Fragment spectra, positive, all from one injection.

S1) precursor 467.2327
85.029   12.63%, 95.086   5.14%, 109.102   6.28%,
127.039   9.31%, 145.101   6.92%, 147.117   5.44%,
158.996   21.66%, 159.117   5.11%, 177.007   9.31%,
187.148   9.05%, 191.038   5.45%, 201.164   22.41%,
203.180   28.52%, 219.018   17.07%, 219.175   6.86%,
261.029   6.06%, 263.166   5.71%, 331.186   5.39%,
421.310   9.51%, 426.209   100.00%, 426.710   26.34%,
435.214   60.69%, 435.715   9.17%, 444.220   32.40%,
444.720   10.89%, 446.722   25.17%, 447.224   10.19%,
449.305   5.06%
By mass alone: 159.117 C12H15+, 147.117 C11H15+, 145.101 C11H13+, 127.039 C6H7O3+, 109.102 C8H13+, 95.086 C7H11+, 85.029 C4H5O2+. RT = 5.4 min

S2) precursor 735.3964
69.034   5.71% C4H5O+, 85.029   17.38% C4H5O2+, 105.019   10.53% C3H5O4+,
105.071   5.58% C8H9+, 114.081   5.25%, 119.086   10.48% C9H11+,
127.039   80.13% C6H7O3+, 145.050   44.46% C6H9O4+, 149.060   6.65% C9H9O2+,
173.133   19.89% C13H17+, 175.148   5.69% C13H19+, 189.164   100.00% C14H21+,
191.180   9.41% C14H23+, 201.126   7.48%, 207.175   34.67% C14H23O+,
219.138   60.40% C14H19O2+, 231.051   17.22% C9H11O7+, 249.060   46.02% C9H13O8+,
366.670   5.02%, 405.316   9.51% C29H41O+, 421.731   4.95%,
423.325   54.93% C29H43O2+, 425.341   5.43% C29H45O2+, 429.011   6.63%,
441.336   16.69% C29H45O3+, 465.008   5.34%, 470.883   5.18%,
609.305   5.78%
Tentative composition C39H59O13+. Confidence 0.59. RT = 5.4 min

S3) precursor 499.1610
163.039   13.04% C9H7O3+, 185.042   24.46%, 257.151   28.61% C15H22NaO2+,
419.204   100.00% C21H32NaO7+ (loss of SO3)
Tentative composition C21H32NaO10S+. Confidence 0.67. RT = 5.6 min

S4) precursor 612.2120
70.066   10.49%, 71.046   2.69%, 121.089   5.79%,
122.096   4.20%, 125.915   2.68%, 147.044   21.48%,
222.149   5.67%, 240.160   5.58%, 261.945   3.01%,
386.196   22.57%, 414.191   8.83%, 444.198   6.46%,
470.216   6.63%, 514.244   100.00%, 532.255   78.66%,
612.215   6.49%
Candidate ion formulas, none certain: C28H40NO10P2+ 0.09. Neutral losses: SO3 to 532.255. By mass alone: 70.066 C4H8N+. RT = 5.3 min

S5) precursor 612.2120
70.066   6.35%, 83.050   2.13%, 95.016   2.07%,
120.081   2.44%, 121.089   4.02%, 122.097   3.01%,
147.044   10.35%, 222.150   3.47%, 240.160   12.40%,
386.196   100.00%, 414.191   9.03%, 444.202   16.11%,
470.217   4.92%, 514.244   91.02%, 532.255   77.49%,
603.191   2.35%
Candidate ion formulas, none certain: C28H40NO10P2+ 0.11. Neutral losses: SO3 to 532.255. By mass alone: 70.066 C4H8N+. RT = 5.4 min

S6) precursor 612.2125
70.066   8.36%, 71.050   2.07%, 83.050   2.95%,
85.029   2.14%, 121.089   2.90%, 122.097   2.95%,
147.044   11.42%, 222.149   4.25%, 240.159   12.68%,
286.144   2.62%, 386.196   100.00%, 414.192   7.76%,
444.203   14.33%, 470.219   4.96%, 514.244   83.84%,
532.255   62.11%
Neutral losses: SO3 to 532.255. By mass alone: 70.066 C4H8N+. RT = 5.4 min

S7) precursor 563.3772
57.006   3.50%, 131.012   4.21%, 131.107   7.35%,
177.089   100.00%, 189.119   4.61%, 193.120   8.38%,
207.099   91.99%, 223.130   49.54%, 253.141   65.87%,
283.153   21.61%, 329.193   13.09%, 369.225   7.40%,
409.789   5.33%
Candidate ion formulas, none certain: C27H56NaO10+ 0.48. By mass alone: 131.107 C7H15O2+. RT = 5.5 min

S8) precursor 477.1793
85.029   3.30%, 127.039   2.06%, 133.101   2.53%,
175.112   2.36%, 189.164   22.23% C14H21+, 217.159   100.00% C15H21O+,
235.169   31.27% C15H23O2+
Tentative composition C21H33O10S+. Confidence 0.75. RT = 5.5 min

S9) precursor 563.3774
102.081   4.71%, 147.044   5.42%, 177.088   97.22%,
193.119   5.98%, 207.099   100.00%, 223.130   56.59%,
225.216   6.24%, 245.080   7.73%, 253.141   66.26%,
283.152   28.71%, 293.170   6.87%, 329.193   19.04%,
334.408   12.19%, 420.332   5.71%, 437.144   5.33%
Candidate ion formulas, none certain: C27H56NaO10+ 0.27. RT = 5.4 min

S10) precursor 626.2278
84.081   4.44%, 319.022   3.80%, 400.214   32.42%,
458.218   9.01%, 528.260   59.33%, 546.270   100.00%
Candidate ion formulas, none certain: C29H42NO10P2+ 0.08. Neutral losses: SO3 to 546.270. RT = 5.4 min

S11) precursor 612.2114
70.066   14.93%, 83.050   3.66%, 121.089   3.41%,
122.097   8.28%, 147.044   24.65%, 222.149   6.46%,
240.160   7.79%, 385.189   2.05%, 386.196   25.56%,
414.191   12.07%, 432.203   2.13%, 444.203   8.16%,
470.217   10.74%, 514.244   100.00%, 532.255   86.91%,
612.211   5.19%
Neutral losses: SO3 to 532.255. By mass alone: 122.097 C8H12N+, 70.066 C4H8N+. RT = 5.3 min

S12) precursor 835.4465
82.914   4.66%, 135.848   5.92%, 330.678   6.60%,
550.070   5.53%, 673.394   42.99% C36H58NaO10+ (loss of C6H10O5), 746.025   5.85%,
746.334   6.88%, 748.967   5.30%, 835.446   100.00% precursor
Tentative composition C42H68NaO15+. Confidence 0.68. RT = 5.3 min.
Structure candidates for C42H68O15 [M+Na]+, most likely first: CC1CCC2(C(=O)OC3OC(CO)C(O)C(O)C3O)CCC3(C)C(=CCC4C5(C)CCC(OC6OC(CO)C(O)C(O)C6O)C(C)(CO)C5CCC43C)C2C1(C)O: 8%; CC1(C)CCC2(C(=O)OC3OC(CO)C(O)C(O)C3O)CCC3(C)C(=CCC4C5(C)CCC(OC6OC(CO)C(O)C(O)C6O)C(C)(CO)C5CCC43C)C2C1O: 3%; not listed: 89%

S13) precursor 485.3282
159.117   9.52% C12H15+, 175.148   9.64% C13H19+, 177.164   21.64% C13H21+,
187.149   20.13% C14H19+, 189.163   13.00% C14H21+, 191.143   10.28% C13H19O+,
201.163   13.51% C15H21+, 203.143   7.37% C14H19O+, 205.159   100.00% C14H21O+,
207.175   9.47% C14H23O+, 215.180   7.97% C16H23+, 217.159   17.49% C15H21O+,
219.173   8.23%, 233.154   21.94% C15H21O2+, 235.169   32.93% C15H23O2+,
236.173   21.02%, 237.176   17.76%, 249.148   7.37% C15H21O3+,
265.143   8.51% C15H21O4+, 279.159   45.83% C16H23O4+, 383.149   14.48%,
409.311   15.82% C28H41O2+ (loss of C2H4O3), 421.313   13.89%, 437.308   7.39% C29H41O3+ (loss of CH4O2),
439.321   32.42% C29H43O3+ (loss of CH2O2), 455.316   27.37% C29H43O4+ (loss of CH2O), 467.317   30.15% C30H43O4+ (loss of H2O),
485.326   67.48% precursor
Tentative composition C30H45O5+. A better scan would help confirm this. Confidence 0.86. RT = 5.5 min

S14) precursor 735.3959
69.015   4.35%, 95.086   7.47% C7H11+, 99.081   4.77% C6H11O+,
105.070   6.60% C8H9+, 127.039   6.57% C6H7O3+, 133.101   5.05% C10H13+,
145.050   6.29% C6H9O4+, 147.117   5.31% C11H15+, 149.060   5.39% C9H9O2+,
173.133   12.25% C13H17+, 189.164   100.00% C14H21+, 191.180   30.47% C14H23+,
201.128   6.49% C14H17O+, 207.174   42.75% C14H23O+, 212.986   4.65%,
219.139   52.93% C14H19O2+, 221.153   5.54% C14H21O2+, 287.864   4.77%,
405.316   5.51% C29H41O+, 423.326   40.23% C29H43O2+, 425.344   6.57% C29H45O2+,
432.797   4.71%, 441.337   17.25% C29H45O3+, 451.325   5.27%,
469.331   11.39% C30H45O4+, 564.262   4.89%, 689.384   7.66%,
711.374   5.23%
Tentative composition C39H59O13+. Confidence 0.51. RT = 5.5 min

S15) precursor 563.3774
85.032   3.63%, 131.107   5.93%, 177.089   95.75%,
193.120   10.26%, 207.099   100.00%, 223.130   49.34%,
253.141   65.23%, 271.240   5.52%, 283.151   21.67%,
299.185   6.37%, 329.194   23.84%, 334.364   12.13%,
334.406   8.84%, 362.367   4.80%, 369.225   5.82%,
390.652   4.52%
Candidate ion formulas, none certain: C27H56NaO10+ 0.31. By mass alone: 131.107 C7H15O2+. RT = 5.5 min

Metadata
Sample origin: Petasites hybridus
Acquired on: Orbitrap Fusion
Study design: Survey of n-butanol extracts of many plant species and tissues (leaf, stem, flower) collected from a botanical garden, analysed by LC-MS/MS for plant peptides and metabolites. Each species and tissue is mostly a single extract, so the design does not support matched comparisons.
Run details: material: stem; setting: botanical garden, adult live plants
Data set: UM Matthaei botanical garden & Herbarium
